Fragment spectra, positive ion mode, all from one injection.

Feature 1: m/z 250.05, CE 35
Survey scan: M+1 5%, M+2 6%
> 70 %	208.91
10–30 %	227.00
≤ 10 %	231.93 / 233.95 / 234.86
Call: Likely inorganic or metal-containing ion. A better scan would help confirm this. Retention 748 s.

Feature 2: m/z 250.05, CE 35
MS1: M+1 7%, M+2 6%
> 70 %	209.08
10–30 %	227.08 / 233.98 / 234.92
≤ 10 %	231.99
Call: Likely inorganic or metal-containing ion. A better scan would help confirm this. Retention 758 s.

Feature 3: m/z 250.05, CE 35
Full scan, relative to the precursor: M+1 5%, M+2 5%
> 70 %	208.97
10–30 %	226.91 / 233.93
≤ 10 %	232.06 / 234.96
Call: Likely inorganic or metal-containing ion. Retention 777 s.

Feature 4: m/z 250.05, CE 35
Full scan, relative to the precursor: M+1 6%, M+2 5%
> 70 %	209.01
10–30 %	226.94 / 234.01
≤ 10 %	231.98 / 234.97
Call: Likely inorganic or metal-containing ion. A better scan would help confirm this. Retention 795 s.

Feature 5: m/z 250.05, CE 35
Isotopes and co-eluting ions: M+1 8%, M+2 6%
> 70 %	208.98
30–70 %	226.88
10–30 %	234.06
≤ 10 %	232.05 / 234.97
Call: Likely inorganic or metal-containing ion. Retention 769 s.

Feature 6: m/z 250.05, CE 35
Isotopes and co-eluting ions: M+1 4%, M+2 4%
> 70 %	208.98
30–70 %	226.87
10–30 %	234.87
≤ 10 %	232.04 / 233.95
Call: Likely inorganic or metal-containing ion. Retention 792 s.

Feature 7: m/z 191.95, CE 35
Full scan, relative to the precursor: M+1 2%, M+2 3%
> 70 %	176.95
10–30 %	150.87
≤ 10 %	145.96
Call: Likely inorganic or metal-containing ion. Retention 769 s.

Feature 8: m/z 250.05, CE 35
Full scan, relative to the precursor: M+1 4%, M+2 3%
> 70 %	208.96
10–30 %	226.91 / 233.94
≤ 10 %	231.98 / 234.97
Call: Likely inorganic or metal-containing ion. A better scan would help confirm this. Retention 763 s.

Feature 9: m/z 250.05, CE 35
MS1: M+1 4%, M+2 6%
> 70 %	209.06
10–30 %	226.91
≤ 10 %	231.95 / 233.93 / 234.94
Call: Likely inorganic or metal-containing ion. A better scan would help confirm this. Retention 771 s.

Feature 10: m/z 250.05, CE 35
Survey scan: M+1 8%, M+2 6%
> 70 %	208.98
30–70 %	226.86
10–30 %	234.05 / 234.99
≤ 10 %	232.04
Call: Likely inorganic or metal-containing ion. A better scan would help confirm this. Retention 745 s.

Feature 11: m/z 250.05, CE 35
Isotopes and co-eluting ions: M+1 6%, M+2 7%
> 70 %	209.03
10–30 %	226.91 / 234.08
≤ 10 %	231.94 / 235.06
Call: Likely inorganic or metal-containing ion. A better scan would help confirm this. Retention 805 s.

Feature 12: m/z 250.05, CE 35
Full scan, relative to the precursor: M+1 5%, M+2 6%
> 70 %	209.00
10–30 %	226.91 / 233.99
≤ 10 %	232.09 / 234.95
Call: Likely inorganic or metal-containing ion. A better scan would help confirm this. Retention 800 s.

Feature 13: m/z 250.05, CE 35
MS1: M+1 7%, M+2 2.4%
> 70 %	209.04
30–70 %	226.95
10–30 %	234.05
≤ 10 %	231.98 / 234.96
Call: Likely inorganic or metal-containing ion. A better scan would help confirm this. Retention 789 s.

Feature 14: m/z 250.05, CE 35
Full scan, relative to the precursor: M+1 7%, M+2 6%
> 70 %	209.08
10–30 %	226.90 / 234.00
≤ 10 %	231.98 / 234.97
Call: Likely inorganic or metal-containing ion. A better scan would help confirm this. Retention 779 s.

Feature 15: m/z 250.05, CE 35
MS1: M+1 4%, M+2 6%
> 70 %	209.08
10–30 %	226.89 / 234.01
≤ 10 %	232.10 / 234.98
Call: Likely inorganic or metal-containing ion. A better scan would help confirm this. Retention 784 s.

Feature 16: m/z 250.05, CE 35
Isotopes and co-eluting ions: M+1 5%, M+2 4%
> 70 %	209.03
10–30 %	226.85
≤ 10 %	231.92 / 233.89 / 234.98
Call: Likely inorganic or metal-containing ion. A better scan would help confirm this. Retention 761 s.

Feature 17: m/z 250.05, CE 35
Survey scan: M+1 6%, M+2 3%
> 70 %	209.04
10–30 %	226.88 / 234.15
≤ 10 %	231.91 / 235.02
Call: Likely inorganic or metal-containing ion. A better scan would help confirm this. Retention 774 s.

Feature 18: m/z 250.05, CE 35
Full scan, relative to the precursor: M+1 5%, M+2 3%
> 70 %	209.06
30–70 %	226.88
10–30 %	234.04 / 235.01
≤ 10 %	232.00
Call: Likely inorganic or metal-containing ion. A better scan would help confirm this. Retention 766 s.

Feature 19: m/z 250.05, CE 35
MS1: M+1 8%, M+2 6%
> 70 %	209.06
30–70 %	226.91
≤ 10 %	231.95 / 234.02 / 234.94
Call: Likely inorganic or metal-containing ion. A better scan would help confirm this. Retention 782 s.

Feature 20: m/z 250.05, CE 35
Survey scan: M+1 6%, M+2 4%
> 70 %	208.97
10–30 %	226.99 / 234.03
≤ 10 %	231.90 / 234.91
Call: Likely inorganic or metal-containing ion. A better scan would help confirm this. Retention 797 s.

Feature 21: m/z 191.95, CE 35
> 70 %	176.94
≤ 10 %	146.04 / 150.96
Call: Likely inorganic or metal-containing ion. Retention 754 s.

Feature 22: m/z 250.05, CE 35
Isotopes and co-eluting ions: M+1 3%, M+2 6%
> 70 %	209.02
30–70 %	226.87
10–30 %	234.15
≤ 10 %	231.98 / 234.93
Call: Likely inorganic or metal-containing ion. A better scan would help confirm this. Retention 787 s.

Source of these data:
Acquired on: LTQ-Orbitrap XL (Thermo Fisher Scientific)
Sample metadata: blank or medium control
Project: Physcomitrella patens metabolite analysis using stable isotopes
